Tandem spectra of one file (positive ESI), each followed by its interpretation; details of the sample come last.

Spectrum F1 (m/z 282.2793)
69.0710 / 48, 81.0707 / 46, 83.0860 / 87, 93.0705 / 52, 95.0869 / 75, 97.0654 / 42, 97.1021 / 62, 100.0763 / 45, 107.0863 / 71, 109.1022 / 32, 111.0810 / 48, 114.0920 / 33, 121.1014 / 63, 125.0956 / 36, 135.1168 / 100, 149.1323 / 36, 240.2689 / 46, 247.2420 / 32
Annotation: Likely formula C18H35NO ([M+H]+, ion C18H36NO+). Likely class: Fatty Acyls. Observed at 7.9 min.
Peaks:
  m/z 69.0710 C5H9+
  m/z 81.0707 C6H9+
  m/z 83.0860 C6H11+
  m/z 93.0705 C7H9+
  m/z 97.0654 C6H9O+
  m/z 97.1021 C7H13+
  m/z 100.0763 C5H10NO+
  m/z 107.0863 C8H11+
  m/z 109.1022 C8H13+
  m/z 111.0810 C7H11O+
  m/z 114.0920 C6H12NO+
  m/z 121.1014 C9H13+
  m/z 125.0956 C8H13O+
  m/z 135.1168 C10H15+
  m/z 149.1323 C11H17+
  m/z 240.2689 C16H34N+ (C2H2O lost)
  m/z 247.2420 C18H31+ (H2O + NH3 lost)

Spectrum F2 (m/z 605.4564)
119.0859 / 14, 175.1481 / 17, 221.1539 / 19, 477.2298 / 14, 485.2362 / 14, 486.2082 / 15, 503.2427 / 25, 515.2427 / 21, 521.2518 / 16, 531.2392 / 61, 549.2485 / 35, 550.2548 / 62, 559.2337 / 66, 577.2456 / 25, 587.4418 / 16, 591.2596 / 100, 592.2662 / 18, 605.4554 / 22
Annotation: Tentative composition C40H61O4+. The call may need more than this one scan. Some main peaks are unassigned, so the spectrum may be mixed. Observed at 7.9 min.

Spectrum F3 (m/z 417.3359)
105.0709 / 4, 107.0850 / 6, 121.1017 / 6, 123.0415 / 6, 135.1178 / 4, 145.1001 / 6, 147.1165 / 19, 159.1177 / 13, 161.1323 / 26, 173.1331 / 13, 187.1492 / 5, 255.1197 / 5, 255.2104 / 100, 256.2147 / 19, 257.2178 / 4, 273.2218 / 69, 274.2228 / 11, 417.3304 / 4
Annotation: Tentatively Tigogenin, CC1CCC2(OC1)OC1CC3C4CCC5CC(O)CCC5(C)C4CCC3(C)C1C2C (C27H44O3, [M+H]+). Likely class: Prenol lipids. Observed at 7.9 min.
Peaks:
  m/z 105.0709 C8H9+
  m/z 107.0850 C8H11+
  m/z 121.1017 C9H13+
  m/z 135.1178 C10H15+
  m/z 147.1165 C11H15+
  m/z 159.1177 C12H15+
  m/z 161.1323 C12H17+
  m/z 173.1331 C13H17+
  m/z 187.1492 C14H19+
  m/z 255.2104 C19H27+
  m/z 273.2218 C19H29O+
Chance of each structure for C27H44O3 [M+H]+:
  Tigogenin, CC1CCC2(OC1)OC1CC3C4CCC5CC(O)CCC5(C)C4CCC3(C)C1C2C: 0.56
  CC1CCC2(OC1)OC1CC3C4CCC5CCC(O)CC5(C)C4CCC3(C)C1C2C: 0.09
  CC1=C(CCC(C)CO)OC2CC3C4CCC5CC(O)CCC5(C)C4CCC3(C)C12: 0.03
  other: 0.32

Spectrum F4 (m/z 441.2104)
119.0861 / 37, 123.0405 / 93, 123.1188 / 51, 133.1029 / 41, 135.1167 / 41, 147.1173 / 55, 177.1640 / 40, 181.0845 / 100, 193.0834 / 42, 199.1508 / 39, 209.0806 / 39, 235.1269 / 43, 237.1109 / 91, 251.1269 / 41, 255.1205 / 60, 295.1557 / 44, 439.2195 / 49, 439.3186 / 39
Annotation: Likely formula C20H34O9 ([M+Na]+, ion C20H34NaO9+). This scan alone may not settle the call. Observed at 7.6 min.
Peaks:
  m/z 119.0861 C9H11+
  m/z 135.1167 C10H15+
  m/z 147.1173 C11H15+
  m/z 177.1640 C13H21+

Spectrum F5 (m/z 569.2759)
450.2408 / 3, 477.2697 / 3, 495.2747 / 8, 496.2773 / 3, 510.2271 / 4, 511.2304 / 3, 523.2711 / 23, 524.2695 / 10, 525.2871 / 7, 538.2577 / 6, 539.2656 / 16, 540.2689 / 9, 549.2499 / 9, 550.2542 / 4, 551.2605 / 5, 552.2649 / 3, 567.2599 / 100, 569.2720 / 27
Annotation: Tentative composition C33H37N4O5+. Observed at 7.8 min.

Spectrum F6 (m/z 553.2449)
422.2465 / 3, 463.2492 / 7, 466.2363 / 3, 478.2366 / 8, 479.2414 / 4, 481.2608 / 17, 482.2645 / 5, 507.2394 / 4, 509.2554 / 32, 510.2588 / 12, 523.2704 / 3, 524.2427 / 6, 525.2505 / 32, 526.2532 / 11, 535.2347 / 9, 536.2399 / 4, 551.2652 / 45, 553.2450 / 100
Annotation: Likely formula C32H32N4O5 ([M+H]+, ion C32H33N4O5+). Observed at 7.6 min.
Peaks:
  m/z 463.2492 C30H31N4O+ (C2H2O4 lost)
  m/z 481.2608 C30H33N4O2+ (C2O3 lost)
  m/z 507.2394 C31H31N4O3+ (CH2O2 lost)
  m/z 509.2554 C31H33N4O3+ (CO2 lost)
  m/z 524.2427 C31H32N4O4+•
  m/z 525.2505 C31H33N4O4+ (CO lost)
  m/z 535.2347 C32H31N4O4+ (H2O lost)
  m/z 553.2450 C32H33N4O5+ precursor

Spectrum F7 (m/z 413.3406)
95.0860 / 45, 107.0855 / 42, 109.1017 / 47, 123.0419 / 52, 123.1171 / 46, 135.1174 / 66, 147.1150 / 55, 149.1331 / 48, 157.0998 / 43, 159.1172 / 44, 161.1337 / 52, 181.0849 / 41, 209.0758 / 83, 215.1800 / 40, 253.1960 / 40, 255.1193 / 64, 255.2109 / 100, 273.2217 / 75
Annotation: Tentative composition C28H45O2+. Observed at 7.9 min.
Peaks:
  m/z 95.0860 C7H11+
  m/z 107.0855 C8H11+
  m/z 109.1017 C8H13+
  m/z 123.1171 C9H15+
  m/z 135.1174 C10H15+
  m/z 149.1331 C11H17+
  m/z 159.1172 C12H15+
  m/z 215.1800 C16H23+
  m/z 253.1960 C19H25+
  m/z 255.2109 C19H27+
  m/z 273.2217 C19H29O+
Chance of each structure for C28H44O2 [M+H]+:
  1alpha-hydroxyvitamin D2, C=C1C(=CC=C2CCCC3(C)C2CCC3C(C)C=CC(C)C(C)C)CC(O)CC1O: 0.30
  other: 0.70

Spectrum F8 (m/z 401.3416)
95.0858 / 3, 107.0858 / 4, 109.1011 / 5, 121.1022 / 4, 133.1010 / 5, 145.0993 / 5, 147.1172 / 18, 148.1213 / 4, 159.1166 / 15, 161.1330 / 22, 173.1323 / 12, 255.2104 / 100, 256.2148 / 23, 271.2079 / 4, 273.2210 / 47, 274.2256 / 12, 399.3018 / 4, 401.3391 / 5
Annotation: Likely formula C27H44O2 ([M+H]+, ion C27H45O2+). Likely class: Steroids and steroid derivatives. Observed at 7.7 min.
Peaks:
  m/z 109.1011 C8H13+
  m/z 121.1022 C9H13+
  m/z 133.1010 C10H13+
  m/z 147.1172 C11H15+
  m/z 159.1166 C12H15+
  m/z 161.1330 C12H17+
  m/z 173.1323 C13H17+
  m/z 255.2104 C19H27+
  m/z 273.2210 C19H29O+
  m/z 401.3391 C27H45O2+ precursor
Chance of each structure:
  C=C(C)CCC1OC2CC3C4CCC5CC(O)CCC5(C)C4CCC3(C)C2C1C as [M+H]+: 0.28
  CC(CO)CCC1OC2CC3C4CCC5CC(O)CCC5(C)C4CCC3(C)C2C1C as [M+H-H2O]+: 0.06
  CC(CO)CCC1OC2CC3C4CC=C5CCCCC5(C)C4CCC3(C)C2C1C as [M+H]+: 0.05
  Sapogenins, CC1CCC2(OC1)OC1CC3C4CCC5CCCCC5(C)C4CCC3(C)C1C2C as [M+H]+: 0.04
  other: 0.57

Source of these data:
Organism or sample type: Ceratotherium simum simum
Mass spectrometer: maXis
Preparation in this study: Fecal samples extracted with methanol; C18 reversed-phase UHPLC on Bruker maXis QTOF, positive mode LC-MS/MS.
Extract: methanol
Material: feces
Method: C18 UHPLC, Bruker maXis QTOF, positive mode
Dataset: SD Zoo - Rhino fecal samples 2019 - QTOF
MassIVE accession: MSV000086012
